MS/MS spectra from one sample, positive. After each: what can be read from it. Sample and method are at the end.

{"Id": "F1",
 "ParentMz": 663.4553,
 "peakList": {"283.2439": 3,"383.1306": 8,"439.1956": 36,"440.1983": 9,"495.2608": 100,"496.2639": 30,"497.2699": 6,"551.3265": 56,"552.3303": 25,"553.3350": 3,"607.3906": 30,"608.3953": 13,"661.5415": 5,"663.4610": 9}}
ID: Tentative composition C42H64O4P+. Another ion of the same compound would help confirm this. Some main peaks are unassigned, so the spectrum may be mixed. Eluted at 6.7 min.

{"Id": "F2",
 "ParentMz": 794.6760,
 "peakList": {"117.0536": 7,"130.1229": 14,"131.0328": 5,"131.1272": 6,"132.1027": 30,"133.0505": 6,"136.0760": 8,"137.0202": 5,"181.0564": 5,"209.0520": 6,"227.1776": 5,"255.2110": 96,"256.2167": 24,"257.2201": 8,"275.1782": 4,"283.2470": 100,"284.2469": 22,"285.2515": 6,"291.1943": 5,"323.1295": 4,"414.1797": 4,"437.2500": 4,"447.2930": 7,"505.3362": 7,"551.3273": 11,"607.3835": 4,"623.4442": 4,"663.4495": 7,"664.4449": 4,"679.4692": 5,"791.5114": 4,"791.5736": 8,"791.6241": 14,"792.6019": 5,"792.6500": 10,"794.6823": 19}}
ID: Small ions: 136.0760 C8H10NO+, 130.1229 C7H16NO+. Formula: undetermined. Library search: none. Eluted at 6.9 min.

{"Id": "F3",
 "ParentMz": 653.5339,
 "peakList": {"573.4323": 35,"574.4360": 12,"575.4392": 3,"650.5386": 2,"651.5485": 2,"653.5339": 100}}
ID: Reads as inorganic or metal-containing ion. A better scan would help confirm this. Eluted at 6.6 min.

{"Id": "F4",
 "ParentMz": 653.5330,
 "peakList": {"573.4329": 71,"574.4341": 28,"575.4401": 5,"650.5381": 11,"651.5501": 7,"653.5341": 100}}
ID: Reads as inorganic or metal-containing ion. A better scan would help confirm this. Eluted at 6.6 min.

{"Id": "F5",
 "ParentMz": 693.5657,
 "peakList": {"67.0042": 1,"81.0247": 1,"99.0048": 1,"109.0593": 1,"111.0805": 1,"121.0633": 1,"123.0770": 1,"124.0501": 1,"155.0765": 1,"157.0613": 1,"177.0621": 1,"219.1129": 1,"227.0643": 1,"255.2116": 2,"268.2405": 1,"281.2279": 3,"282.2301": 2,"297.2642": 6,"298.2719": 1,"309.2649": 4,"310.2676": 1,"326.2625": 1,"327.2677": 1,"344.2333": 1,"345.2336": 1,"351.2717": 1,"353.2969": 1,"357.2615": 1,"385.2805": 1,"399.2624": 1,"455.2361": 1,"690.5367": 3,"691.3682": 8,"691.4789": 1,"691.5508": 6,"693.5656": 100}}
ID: Small ions: 157.0613 C6H9N2O3+, 124.0501 C5H6N3O+, 111.0805 C7H11O+. Formula: undetermined. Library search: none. Eluted at 6.3 min.

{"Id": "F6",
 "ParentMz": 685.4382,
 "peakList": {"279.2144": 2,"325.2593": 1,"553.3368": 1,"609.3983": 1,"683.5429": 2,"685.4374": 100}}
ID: Tentative composition C42H63NaO4P+. Another ion of the same compound would help confirm this. Eluted at 6.6 min.

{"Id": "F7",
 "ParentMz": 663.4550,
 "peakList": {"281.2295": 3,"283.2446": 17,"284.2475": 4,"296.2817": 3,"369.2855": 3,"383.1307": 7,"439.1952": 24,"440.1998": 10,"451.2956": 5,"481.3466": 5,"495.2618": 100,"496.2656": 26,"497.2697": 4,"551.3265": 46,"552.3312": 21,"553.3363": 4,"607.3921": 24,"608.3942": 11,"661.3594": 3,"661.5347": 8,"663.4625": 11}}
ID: Tentative composition C42H64O4P+. Another ion of the same compound would help confirm this. Eluted at 6.8 min.

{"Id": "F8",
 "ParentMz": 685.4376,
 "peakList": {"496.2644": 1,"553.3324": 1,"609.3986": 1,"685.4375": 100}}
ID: Tentative composition C42H63NaO4P+. Another ion of the same compound would help confirm this. Eluted at 6.7 min.

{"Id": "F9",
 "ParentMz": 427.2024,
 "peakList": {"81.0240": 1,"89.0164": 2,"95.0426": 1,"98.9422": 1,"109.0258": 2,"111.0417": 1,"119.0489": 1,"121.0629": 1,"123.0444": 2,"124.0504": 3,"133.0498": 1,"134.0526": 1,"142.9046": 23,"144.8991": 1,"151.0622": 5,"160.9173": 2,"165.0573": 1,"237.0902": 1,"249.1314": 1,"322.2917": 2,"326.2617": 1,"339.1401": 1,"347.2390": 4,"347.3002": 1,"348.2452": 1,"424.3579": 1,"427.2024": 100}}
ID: Small ions: 124.0504 C5H6N3O+, 123.0444 C7H7O2+. Formula: undetermined. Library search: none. Eluted at 5.6 min.

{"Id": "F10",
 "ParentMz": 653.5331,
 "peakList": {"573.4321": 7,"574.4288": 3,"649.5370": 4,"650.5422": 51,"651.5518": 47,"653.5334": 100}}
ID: Reads as inorganic or metal-containing ion. Eluted at 6.8 min.

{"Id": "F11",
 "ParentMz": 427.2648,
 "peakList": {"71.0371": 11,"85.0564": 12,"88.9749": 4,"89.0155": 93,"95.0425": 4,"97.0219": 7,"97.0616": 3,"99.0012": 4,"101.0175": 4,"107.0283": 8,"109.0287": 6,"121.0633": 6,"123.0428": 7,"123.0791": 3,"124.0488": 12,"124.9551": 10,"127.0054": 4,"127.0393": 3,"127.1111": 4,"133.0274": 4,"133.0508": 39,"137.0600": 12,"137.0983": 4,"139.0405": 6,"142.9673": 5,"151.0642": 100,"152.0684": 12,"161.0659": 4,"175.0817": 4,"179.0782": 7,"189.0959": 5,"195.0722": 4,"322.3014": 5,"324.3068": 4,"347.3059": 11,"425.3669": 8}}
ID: Small ions: 137.0600 C8H9O2+, 109.0287 C6H5O2+. Formula: undetermined. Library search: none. Eluted at 5.7 min.

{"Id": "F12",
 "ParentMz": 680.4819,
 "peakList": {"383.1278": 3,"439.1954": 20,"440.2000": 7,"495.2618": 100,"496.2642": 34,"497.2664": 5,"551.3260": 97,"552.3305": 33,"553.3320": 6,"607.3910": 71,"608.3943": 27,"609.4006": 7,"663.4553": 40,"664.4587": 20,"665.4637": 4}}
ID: Tentative composition C42H67NO4P+. Eluted at 6.7 min.

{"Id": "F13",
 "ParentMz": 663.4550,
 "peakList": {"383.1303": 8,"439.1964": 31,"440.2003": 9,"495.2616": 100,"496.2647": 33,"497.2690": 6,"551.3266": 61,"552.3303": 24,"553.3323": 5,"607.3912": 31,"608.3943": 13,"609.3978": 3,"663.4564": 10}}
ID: Composition C42H64O4P+; not identified further. A better scan would help confirm this. Eluted at 6.7 min.

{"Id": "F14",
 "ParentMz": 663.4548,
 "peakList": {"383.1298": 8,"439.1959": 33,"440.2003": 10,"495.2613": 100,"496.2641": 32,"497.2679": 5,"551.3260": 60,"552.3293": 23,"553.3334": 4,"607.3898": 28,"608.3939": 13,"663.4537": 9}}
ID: Composition C42H64O4P+; not identified further. A better scan would help confirm this. Eluted at 6.6 min.

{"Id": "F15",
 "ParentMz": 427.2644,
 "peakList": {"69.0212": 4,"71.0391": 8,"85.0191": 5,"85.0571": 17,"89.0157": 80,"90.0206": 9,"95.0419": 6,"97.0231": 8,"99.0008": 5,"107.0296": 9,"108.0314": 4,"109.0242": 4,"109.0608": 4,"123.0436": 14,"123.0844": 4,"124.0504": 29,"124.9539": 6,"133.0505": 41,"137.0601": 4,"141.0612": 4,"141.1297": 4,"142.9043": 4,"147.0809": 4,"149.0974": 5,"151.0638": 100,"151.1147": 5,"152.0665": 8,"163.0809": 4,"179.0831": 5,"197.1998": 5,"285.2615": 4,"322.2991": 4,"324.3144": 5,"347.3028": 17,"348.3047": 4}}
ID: Small ions: 124.0504 C5H6N3O+, 123.0436 C7H7O2+. Formula: undetermined. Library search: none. Eluted at 5.7 min.

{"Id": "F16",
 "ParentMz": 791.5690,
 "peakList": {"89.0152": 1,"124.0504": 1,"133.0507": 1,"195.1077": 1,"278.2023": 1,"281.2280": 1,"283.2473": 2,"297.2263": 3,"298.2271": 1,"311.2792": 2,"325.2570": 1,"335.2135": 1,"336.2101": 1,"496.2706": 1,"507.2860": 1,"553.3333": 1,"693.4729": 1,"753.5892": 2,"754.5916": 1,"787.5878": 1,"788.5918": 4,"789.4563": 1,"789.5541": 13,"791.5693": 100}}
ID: Small ions: 124.0504 C5H6N3O+. Formula: undetermined. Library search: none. Eluted at 5.4 min.

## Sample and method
Species: Pseudo-nitzschia multistriata
Mass spectrometer: impact HD
Extract: methanol; C18 solid phase extraction
Material: culture supernatant (exometabolome)
Study: Pseudo-nitzschia multistriata
Keywords: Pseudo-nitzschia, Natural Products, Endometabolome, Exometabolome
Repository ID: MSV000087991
